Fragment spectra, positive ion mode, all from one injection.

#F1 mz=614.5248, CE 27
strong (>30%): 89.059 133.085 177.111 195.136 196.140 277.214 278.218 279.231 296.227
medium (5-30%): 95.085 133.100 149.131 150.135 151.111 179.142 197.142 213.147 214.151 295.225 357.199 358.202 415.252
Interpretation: Best ion formula, uncertain: C36H70NO6+. What was isolated is the M+2 isotope of that ion. (p = 0.65) The spectrum may be mixed. Elutes at 548 s.

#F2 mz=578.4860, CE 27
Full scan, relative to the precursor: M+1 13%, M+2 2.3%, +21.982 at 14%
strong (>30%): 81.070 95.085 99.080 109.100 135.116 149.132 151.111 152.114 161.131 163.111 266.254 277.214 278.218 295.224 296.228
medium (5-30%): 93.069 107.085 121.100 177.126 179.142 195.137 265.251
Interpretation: Best ion formula, uncertain: C36H65O5+. What was isolated is the M+1 isotope of that ion. (p = 0.86). Elutes at 549 s.

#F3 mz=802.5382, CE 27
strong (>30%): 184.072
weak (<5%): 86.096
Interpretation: Ion C46H77NO8P+, likely [M+H]+ of C46H76NO8P; structure open. Likely class: Glycerophospholipids. (p = 0.85) The spectrum may be mixed. Elutes at 552 s.
Peaks: 184.072 C5H15NO4P+

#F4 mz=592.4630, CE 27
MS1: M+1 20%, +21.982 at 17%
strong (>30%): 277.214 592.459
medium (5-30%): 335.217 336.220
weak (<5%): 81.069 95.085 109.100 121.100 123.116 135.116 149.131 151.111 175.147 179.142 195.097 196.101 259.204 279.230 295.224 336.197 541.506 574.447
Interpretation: By mass alone: 149.131 C11H17+, 135.116 C10H15+, 95.085 C7H11+. Elutes at 552 s.

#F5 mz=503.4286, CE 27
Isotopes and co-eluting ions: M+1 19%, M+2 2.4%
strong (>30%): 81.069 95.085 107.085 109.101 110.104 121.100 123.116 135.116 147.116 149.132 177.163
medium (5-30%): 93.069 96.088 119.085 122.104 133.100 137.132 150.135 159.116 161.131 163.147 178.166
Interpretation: Ion C32H56NO3+, likely [M+NH4]+ of C32H52O3; structure open. What was isolated is the M+1 isotope of that ion. (p = 0.89). Elutes at 552 s.

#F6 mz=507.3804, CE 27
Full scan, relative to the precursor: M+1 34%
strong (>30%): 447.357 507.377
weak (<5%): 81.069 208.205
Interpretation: Ion C32H52NaO3+, likely [M+Na]+ of C32H52O3; structure open. Likely class: Prenol lipids. (p = 0.82). Elutes at 553 s.
Peaks: 507.377 precursor; 447.357 C30H48NaO+; 81.069 C6H9+

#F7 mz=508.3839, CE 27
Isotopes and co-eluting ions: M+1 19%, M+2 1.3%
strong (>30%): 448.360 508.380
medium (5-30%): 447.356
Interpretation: Composition C32H52NaO3+; not identified further. What was isolated is the M+1 isotope of that ion. Elutes at 553 s.

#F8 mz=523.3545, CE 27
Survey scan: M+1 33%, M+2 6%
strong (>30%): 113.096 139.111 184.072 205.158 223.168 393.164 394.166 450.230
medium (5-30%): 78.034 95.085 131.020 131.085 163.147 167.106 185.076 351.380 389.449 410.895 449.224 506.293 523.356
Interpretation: By mass alone: 163.147 C12H19+, 139.111 C9H15O+, 131.085 C10H11+, 113.096 C7H13O+, 95.085 C7H11+, 78.034 C5H4N+. Elutes at 554 s.

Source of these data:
Organism: Helicoverpa armigera
Acquired on: Thermo Fusion Tribrid Orbitrap
Study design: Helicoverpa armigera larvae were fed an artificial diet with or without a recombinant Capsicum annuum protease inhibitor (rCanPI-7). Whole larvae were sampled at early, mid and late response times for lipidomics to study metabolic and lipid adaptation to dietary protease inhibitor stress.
Material: whole larvae
Method: positive mode
Time: late response (48 h)
Medium: artificial diet
Treatment: artificial diet (control)
Project: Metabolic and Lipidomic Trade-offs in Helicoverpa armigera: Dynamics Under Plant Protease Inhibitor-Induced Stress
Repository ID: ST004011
